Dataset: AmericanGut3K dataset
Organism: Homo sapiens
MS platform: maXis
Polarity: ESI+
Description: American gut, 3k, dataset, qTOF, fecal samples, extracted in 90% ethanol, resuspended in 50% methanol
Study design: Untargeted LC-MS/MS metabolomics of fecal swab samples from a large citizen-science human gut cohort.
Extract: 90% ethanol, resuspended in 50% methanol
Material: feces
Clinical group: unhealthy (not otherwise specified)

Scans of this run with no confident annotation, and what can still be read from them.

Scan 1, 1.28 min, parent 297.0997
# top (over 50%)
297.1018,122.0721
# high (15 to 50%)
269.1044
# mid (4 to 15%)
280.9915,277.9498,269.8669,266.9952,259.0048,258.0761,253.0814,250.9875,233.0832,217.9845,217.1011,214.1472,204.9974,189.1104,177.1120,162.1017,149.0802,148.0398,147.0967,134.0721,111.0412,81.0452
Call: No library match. Ranked ion formulas (unconfirmed): C13H18N2O4P+ (score 0.18, explains 54%). Mass differences fit CO to 269.1044. Low-mass fragments fit 81.0452 C4H5N2+.

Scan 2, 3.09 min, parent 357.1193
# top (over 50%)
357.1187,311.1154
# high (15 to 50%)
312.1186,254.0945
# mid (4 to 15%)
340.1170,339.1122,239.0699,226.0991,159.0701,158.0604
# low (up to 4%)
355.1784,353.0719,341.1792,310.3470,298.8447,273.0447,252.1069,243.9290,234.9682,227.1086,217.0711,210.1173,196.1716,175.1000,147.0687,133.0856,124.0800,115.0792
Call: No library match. Ranked ion formulas (unconfirmed): C15H22N2O6P+ (score 0.10, explains 65%). Mass differences fit CH2O2 to 311.1154.

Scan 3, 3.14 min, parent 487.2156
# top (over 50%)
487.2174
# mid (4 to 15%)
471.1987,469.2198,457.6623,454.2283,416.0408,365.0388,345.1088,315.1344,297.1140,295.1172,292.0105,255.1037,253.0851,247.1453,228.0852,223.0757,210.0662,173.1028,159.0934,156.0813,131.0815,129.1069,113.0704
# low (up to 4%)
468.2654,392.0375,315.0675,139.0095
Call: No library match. No formula scored well. Low-mass fragments fit 173.1028 C6H13N4O2+, 156.0813 C11H10N+, 131.0815 C5H11N2O2+.

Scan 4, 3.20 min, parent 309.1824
# top (over 50%)
291.1696 [C16H23N2O3+ (H2O lost)]
# high (15 to 50%)
309.1828 [precursor],292.1744,166.0842,164.0712 [C9H10NO2+ (C7H15NO2 lost)],138.0935,126.0909 [C7H12NO+ (C9H13NO3 lost)],83.0871
# mid (4 to 15%)
305.0568,290.9095,289.1610,282.8887,272.1288,268.9991,231.1353 [C10H19N2O4+ (C6H6 lost)],229.1599,208.0993,174.0191,164.1143,157.1233 [C9H17O2+ (C7H8N2O2 lost)],157.0681,140.0726,137.0746,133.0884,118.0675,107.0843,99.0422,89.0603
Call: Tentative composition C16H25N2O4+. A better scan would help confirm this. Estimated probability 0.88.

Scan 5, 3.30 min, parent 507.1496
# top (over 50%)
265.0702
# high (15 to 50%)
266.0733
# mid (4 to 15%)
504.2524,383.1031,243.0860 [C10H12N4NaO2+]
# low (up to 4%)
505.2681,504.3363,503.2508,415.2557,283.0773,271.0696,267.0681,244.0954,225.0836,177.1101,137.0617,133.0895,89.0600
Call: Tentative composition C24H20N8NaO4+. Estimated probability 0.79.

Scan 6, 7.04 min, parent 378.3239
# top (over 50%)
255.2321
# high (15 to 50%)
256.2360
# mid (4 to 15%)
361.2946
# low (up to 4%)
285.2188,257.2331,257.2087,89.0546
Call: Ion C20H44NO5+, likely [M+NH4]+ of C20H40O5; structure open. Much of the strong signal is not assigned to this ion.
